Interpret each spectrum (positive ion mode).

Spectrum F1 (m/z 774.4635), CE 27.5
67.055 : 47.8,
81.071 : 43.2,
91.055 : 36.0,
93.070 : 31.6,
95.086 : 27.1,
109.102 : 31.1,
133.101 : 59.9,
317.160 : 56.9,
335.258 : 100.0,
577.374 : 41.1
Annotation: C39H68NO14+; most likely C39H64O14 as [M+NH4]+. No structure assigned. Confidence 0.81.
Fragment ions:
- 67.055 C5H7+
- 81.071 C6H9+
- 91.055 C7H7+
- 93.070 C7H9+
- 95.086 C7H11+
- 109.102 C8H13+
- 133.101 C10H13+
- 317.160 C15H25O7+
- 335.258 C21H35O3+
- 577.374 C33H53O8+

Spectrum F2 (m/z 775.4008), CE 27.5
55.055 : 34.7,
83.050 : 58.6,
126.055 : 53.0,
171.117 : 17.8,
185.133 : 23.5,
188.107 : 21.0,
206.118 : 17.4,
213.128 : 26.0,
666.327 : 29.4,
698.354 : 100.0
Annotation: Low-mass fragments fit 171.117 C13H15+, 126.055 C6H8NO2+, 83.050 C5H7O+. No confident formula. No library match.

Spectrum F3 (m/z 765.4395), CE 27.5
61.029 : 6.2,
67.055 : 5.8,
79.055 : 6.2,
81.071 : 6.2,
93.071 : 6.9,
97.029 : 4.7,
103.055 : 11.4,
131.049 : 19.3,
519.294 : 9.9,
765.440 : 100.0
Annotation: C39H66NaO13+; most likely C39H66O13 as [M+Na]+. No structure assigned. Confidence 0.77.
Fragment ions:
- 61.029 C2H5O2+
- 67.055 C5H7+
- 79.055 C6H7+
- 81.071 C6H9+
- 93.071 C7H9+
- 97.029 C5H5O2+
- 103.055 C8H7+
- 131.049 C9H7O+
- 519.294 C27H44NaO8+
- 765.440 precursor

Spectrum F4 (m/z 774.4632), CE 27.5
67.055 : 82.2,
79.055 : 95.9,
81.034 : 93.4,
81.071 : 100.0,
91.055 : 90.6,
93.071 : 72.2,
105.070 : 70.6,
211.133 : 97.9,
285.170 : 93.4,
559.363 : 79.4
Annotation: Ion formula probably C39H68NO14+. Confidence 0.81.
Fragment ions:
- 67.055 C5H7+
- 79.055 C6H7+
- 81.034 C5H5O+
- 81.071 C6H9+
- 91.055 C7H7+
- 93.071 C7H9+
- 105.070 C8H9+
- 211.133 C12H19O3+
- 285.170 C15H25O5+

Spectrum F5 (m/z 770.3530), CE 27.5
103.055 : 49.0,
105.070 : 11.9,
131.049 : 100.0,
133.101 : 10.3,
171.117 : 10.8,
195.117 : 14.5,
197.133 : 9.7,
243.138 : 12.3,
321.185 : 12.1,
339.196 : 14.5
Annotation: Ion formula probably C44H52NO11+. Confidence 0.58.
Fragment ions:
- 103.055 C8H7+
- 105.070 C8H9+
- 131.049 C9H7O+
- 133.101 C10H13+
- 171.117 C13H15+
- 195.117 C15H15+
- 197.133 C15H17+
- 243.138 C16H19O2+
- 321.185 C22H25O2+
- 339.196 C22H27O3+

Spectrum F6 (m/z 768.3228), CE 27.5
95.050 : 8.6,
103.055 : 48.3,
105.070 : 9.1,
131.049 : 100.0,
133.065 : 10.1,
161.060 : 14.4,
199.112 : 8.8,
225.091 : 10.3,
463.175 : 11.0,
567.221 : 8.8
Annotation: Ion formula probably C40H50NO14+. Confidence 0.60.
Fragment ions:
- 95.050 C6H7O+
- 103.055 C8H7+
- 105.070 C8H9+
- 131.049 C9H7O+
- 133.065 C9H9O+
- 161.060 C10H9O2+
- 199.112 C14H15O+
- 225.091 C15H13O2+
- 463.175 C27H27O7+

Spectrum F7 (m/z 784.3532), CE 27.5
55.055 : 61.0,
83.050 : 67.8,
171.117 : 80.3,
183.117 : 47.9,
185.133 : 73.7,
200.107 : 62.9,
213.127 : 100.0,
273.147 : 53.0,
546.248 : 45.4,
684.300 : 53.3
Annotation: Ion formula probably C41H54NO14+. Confidence 0.65.
Fragment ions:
- 55.055 C4H7+
- 83.050 C5H7O+
- 171.117 C13H15+
- 183.117 C14H15+
- 185.133 C14H17+
- 200.107 C13H14NO+
- 213.127 C15H17O+
- 546.248 C29H38O10+•

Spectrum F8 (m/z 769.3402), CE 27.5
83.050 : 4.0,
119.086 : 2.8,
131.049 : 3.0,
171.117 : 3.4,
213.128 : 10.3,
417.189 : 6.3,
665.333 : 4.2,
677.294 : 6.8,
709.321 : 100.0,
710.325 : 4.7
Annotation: Ion formula probably C39H54NaO14+. Confidence 0.60.
Fragment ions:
- 83.050 C5H7O+
- 213.128 C15H17O+
- 417.189 C21H30NaO7+
- 677.294 C36H46NaO11+
- 709.321 C37H50NaO12+

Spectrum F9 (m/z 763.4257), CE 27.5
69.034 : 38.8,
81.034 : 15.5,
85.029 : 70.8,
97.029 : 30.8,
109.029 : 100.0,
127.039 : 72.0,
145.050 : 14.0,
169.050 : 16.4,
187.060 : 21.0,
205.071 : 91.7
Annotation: Ion formula probably C41H63O13+. Confidence 0.89.
Fragment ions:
- 69.034 C4H5O+
- 81.034 C5H5O+
- 85.029 C4H5O2+
- 97.029 C5H5O2+
- 109.029 C6H5O2+
- 127.039 C6H7O3+
- 145.050 C6H9O4+
- 169.050 C8H9O4+
- 187.060 C8H11O5+
- 205.071 C8H13O6+

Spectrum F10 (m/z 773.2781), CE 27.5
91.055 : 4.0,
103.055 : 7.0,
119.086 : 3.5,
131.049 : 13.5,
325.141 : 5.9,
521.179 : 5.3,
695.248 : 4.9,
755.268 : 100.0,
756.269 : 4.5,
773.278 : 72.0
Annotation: Ion formula probably C40H46NaO14+. Confidence 0.60.
Fragment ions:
- 91.055 C7H7+
- 103.055 C8H7+
- 131.049 C9H7O+
- 325.141 C18H22NaO4+
- 521.179 C27H30NaO9+
- 695.248 C38H40NaO11+
- 755.268 C40H44NaO13+
- 773.278 precursor

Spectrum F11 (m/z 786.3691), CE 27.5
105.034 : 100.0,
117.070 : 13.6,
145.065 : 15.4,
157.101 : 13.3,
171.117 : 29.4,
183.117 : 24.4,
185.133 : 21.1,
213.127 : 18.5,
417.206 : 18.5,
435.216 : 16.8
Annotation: Ion formula probably C41H56NO14+. Confidence 0.58.
Fragment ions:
- 105.034 C7H5O+
- 117.070 C9H9+
- 145.065 C10H9O+
- 157.101 C12H13+
- 171.117 C13H15+
- 183.117 C14H15+
- 185.133 C14H17+
- 213.127 C15H17O+
- 417.206 C27H29O4+
Possible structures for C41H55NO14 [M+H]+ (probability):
- CC=C(C)C(=O)OC1C2C3(OC(C)=O)COC3CC(O)C2(C)C(=O)C(O)C2=C(C)C(OC(=O)C(O)C(NC(=O)OC(C)(C)C)c3ccccc3)CC1(O)C2(C)C (16%)
- CC(=O)OC12COC1CC(O)C1(C)C(=O)C(O)C3=C(C)C(OC(=O)C(O)C(C=C(C)C)NC(=O)OC(C)(C)C)CC(O)(C(OC(=O)c4ccccc4)C21)C3(C)C (7%)
- not listed (77%)

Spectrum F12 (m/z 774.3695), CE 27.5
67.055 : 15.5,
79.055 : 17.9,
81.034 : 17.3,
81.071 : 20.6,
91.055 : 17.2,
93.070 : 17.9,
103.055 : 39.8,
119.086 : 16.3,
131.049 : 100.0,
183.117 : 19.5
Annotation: Low-mass fragments fit 119.086 C9H11+, 103.055 C8H7+, 93.070 C7H9+, 91.055 C7H7+, 81.071 C6H9+, 81.034 C5H5O+, 79.055 C6H7+. Commonly read as 91.055 (benzyl or tropylium), though other structures fit. No confident formula. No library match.

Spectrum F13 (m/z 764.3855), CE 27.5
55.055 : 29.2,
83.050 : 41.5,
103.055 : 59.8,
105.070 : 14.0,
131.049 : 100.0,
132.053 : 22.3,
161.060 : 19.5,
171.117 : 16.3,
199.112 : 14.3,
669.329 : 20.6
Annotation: Ion formula probably C39H58NO14+. Confidence 0.61.
Fragment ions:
- 55.055 C4H7+
- 83.050 C5H7O+
- 103.055 C8H7+
- 105.070 C8H9+
- 131.049 C9H7O+
- 161.060 C10H9O2+
- 171.117 C13H15+
- 199.112 C14H15O+
- 669.329 C37H49O11+

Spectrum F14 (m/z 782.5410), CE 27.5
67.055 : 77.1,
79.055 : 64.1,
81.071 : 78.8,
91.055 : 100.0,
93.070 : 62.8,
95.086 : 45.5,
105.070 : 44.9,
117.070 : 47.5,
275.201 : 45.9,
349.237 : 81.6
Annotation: C43H76NO11+; most likely C43H72O11 as [M+NH4]+. No structure assigned. Confidence 0.79.
Fragment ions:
- 67.055 C5H7+
- 79.055 C6H7+
- 81.071 C6H9+
- 91.055 C7H7+
- 93.070 C7H9+
- 95.086 C7H11+
- 105.070 C8H9+
- 117.070 C9H9+
- 275.201 C18H27O2+
- 349.237 C21H33O4+

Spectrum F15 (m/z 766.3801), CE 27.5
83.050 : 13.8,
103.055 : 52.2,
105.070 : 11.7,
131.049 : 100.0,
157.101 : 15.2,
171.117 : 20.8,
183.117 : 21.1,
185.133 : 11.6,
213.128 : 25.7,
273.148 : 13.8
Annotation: Ion formula probably C42H56NO12+. Confidence 0.58.
Fragment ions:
- 83.050 C5H7O+
- 103.055 C8H7+
- 105.070 C8H9+
- 131.049 C9H7O+
- 157.101 C12H13+
- 171.117 C13H15+
- 183.117 C14H15+
- 185.133 C14H17+
- 213.128 C15H17O+

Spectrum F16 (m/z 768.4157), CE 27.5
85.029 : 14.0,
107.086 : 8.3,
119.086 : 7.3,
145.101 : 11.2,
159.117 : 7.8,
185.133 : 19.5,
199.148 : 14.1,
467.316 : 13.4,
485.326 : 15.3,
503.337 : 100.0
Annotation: C39H62NO14+; most likely C39H58O14 as [M+NH4]+. No structure assigned. Confidence 0.79.
Fragment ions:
- 85.029 C4H5O2+
- 107.086 C8H11+
- 119.086 C9H11+
- 145.101 C11H13+
- 159.117 C12H15+
- 185.133 C14H17+
- 199.148 C15H19+
- 467.316 C30H43O4+
- 485.326 C30H45O5+
- 503.337 C30H47O6+

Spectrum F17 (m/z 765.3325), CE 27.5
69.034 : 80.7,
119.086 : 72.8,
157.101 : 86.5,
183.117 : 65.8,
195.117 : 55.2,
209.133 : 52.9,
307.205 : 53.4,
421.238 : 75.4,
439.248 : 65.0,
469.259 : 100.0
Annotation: Ion formula probably C38H53O16+. Confidence 0.79.
Fragment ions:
- 69.034 C4H5O+
- 119.086 C9H11+
- 157.101 C12H13+
- 183.117 C14H15+
- 195.117 C15H15+
- 209.133 C16H17+
- 421.238 C27H33O4+
- 439.248 C27H35O5+
- 469.259 C28H37O6+

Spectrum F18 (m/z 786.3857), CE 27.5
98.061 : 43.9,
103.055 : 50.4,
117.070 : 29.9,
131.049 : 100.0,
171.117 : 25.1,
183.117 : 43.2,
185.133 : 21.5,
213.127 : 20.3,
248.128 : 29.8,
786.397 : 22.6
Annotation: Low-mass fragments fit 171.117 C13H15+, 117.070 C9H9+, 103.055 C8H7+, 98.061 C5H8NO+. No confident formula. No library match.

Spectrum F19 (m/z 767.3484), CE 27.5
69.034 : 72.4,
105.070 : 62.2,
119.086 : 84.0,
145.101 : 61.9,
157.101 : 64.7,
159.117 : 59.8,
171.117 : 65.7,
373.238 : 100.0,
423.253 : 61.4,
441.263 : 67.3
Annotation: Ion formula probably C38H55O16+. Confidence 0.75.
Fragment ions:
- 69.034 C4H5O+
- 105.070 C8H9+
- 119.086 C9H11+
- 145.101 C11H13+
- 157.101 C12H13+
- 159.117 C12H15+
- 171.117 C13H15+
- 373.238 C23H33O4+
- 423.253 C27H35O4+
- 441.263 C27H37O5+

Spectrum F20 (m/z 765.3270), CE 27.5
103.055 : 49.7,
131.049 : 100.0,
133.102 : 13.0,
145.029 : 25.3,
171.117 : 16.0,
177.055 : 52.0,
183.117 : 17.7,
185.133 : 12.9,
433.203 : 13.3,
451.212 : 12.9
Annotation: Low-mass fragments fit 171.117 C13H15+, 133.102 C10H13+, 103.055 C8H7+. No confident formula. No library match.

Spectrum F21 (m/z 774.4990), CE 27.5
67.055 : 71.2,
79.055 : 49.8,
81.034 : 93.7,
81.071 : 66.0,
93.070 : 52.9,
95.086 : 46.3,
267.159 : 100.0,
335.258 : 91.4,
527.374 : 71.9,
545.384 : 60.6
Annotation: Low-mass fragments fit 95.086 C7H11+, 93.070 C7H9+, 81.071 C6H9+, 81.034 C5H5O+, 79.055 C6H7+. No confident formula. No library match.

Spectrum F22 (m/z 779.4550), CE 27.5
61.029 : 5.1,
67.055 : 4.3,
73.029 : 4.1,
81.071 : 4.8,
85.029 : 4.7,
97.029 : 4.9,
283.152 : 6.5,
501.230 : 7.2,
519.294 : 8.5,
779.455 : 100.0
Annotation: C40H68NaO13+; most likely C40H68O13 as [M+Na]+. No structure assigned. Confidence 0.81.
Fragment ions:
- 61.029 C2H5O2+
- 67.055 C5H7+
- 73.029 C3H5O2+
- 81.071 C6H9+
- 85.029 C4H5O2+
- 97.029 C5H5O2+
- 283.152 C13H24NaO5+
- 519.294 C27H44NaO8+
- 779.455 precursor

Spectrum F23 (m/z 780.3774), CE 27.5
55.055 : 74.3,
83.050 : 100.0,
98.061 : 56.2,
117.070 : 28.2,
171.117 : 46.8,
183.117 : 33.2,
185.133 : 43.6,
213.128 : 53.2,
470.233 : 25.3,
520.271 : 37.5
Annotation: Low-mass fragments fit 171.117 C13H15+, 117.070 C9H9+, 98.061 C5H8NO+, 83.050 C5H7O+. No confident formula. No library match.

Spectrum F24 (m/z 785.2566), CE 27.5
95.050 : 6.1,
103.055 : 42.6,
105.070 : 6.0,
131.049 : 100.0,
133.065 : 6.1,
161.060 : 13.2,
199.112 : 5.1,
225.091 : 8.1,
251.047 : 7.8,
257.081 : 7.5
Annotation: Low-mass fragments fit 105.070 C8H9+, 103.055 C8H7+, 95.050 C6H7O+. No confident formula. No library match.

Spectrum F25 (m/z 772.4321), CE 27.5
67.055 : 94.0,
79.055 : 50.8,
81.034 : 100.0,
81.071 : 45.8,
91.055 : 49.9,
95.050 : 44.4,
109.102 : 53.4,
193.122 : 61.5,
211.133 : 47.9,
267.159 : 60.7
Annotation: Low-mass fragments fit 109.102 C8H13+, 95.050 C6H7O+, 91.055 C7H7+, 81.071 C6H9+, 81.034 C5H5O+, 79.055 C6H7+. Commonly read as 91.055 (benzyl or tropylium), though other structures fit. No confident formula. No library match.

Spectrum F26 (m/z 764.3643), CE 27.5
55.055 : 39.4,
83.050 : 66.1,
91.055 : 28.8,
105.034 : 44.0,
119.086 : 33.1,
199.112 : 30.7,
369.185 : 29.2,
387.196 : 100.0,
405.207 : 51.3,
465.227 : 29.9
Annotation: Low-mass fragments fit 119.086 C9H11+, 91.055 C7H7+, 83.050 C5H7O+. Commonly read as 91.055 (benzyl or tropylium), though other structures fit. No confident formula. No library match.

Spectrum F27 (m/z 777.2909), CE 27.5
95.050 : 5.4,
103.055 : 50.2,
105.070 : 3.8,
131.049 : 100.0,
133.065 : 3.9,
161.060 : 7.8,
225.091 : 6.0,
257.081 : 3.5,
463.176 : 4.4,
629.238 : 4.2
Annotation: Low-mass fragments fit 103.055 C8H7+, 95.050 C6H7O+. No confident formula. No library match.

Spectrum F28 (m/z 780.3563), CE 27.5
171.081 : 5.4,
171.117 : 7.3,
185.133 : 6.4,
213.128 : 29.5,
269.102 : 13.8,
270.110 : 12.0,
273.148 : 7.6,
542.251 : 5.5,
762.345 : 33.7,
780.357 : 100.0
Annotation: Low-mass fragments fit 171.117 C13H15+. No confident formula. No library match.

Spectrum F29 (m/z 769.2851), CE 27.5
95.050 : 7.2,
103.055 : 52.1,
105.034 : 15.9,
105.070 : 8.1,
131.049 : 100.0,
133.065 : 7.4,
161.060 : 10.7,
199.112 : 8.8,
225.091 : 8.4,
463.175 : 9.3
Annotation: Low-mass fragments fit 105.070 C8H9+, 103.055 C8H7+, 95.050 C6H7O+. No confident formula. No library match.

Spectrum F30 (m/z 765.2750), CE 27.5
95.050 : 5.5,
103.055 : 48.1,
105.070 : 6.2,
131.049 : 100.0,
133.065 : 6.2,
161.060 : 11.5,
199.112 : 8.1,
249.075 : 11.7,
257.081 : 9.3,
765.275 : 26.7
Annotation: Ion formula probably C40H45O15+. Confidence 0.76.
Fragment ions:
- 95.050 C6H7O+
- 103.055 C8H7+
- 105.070 C8H9+
- 131.049 C9H7O+
- 133.065 C9H9O+
- 161.060 C10H9O2+
- 199.112 C14H15O+
- 257.081 C15H13O4+
- 765.275 precursor

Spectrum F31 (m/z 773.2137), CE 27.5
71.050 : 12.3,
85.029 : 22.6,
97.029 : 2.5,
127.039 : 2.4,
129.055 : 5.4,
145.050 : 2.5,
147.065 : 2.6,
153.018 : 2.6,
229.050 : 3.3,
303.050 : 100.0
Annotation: C33H41O21+; most likely C33H40O21 as [M+H]+. No structure assigned. Confidence 0.96.
Fragment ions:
- 71.050 C4H7O+
- 85.029 C4H5O2+
- 129.055 C6H9O3+
- 303.050 C15H11O7+
Possible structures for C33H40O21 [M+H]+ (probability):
- CC1OC(OC2C(Oc3c(-c4ccc(O)c(O)c4)oc4cc(OC5OC(CO)C(O)C(O)C5O)cc(O)c4c3=O)OC(CO)C(O)C2O)C(O)C(O)C1O (8%)
- CC1OC(OCC2OC(Oc3c(-c4ccc(O)cc4)oc4cc(O)c(OC5OC(CO)C(O)C(O)C5O)c(O)c4c3=O)C(O)C(O)C2O)C(O)C(O)C1O (4%)
- CC1OC(OCC2OC(Oc3cc(O)c4c(=O)c(OC5OC(CO)C(O)C(O)C5O)c(-c5ccc(O)c(O)c5)oc4c3)C(O)C(O)C2O)C(O)C(O)C1O (3%)
- not listed (85%)

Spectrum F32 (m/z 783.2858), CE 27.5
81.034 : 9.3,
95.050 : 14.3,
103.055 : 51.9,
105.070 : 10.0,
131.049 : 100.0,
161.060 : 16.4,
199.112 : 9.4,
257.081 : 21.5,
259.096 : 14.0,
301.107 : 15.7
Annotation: Ion formula probably C40H47O16+. Confidence 0.76.
Fragment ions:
- 81.034 C5H5O+
- 95.050 C6H7O+
- 103.055 C8H7+
- 105.070 C8H9+
- 131.049 C9H7O+
- 161.060 C10H9O2+
- 199.112 C14H15O+
- 257.081 C15H13O4+
- 259.096 C15H15O4+
- 301.107 C17H17O5+

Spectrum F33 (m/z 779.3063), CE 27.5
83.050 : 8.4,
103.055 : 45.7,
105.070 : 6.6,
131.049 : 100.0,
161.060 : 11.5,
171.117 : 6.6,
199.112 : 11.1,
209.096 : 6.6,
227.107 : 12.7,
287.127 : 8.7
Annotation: Low-mass fragments fit 171.117 C13H15+, 105.070 C8H9+, 103.055 C8H7+, 83.050 C5H7O+. No confident formula. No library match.

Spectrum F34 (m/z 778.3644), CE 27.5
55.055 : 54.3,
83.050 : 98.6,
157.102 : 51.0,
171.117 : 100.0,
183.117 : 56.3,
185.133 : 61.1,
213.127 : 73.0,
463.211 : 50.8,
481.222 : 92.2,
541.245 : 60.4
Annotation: Low-mass fragments fit 171.117 C13H15+, 157.102 C12H13+, 83.050 C5H7O+. No confident formula. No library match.

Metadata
Study organism: Melia azedarach
MS platform: Q Exactive
Dataset: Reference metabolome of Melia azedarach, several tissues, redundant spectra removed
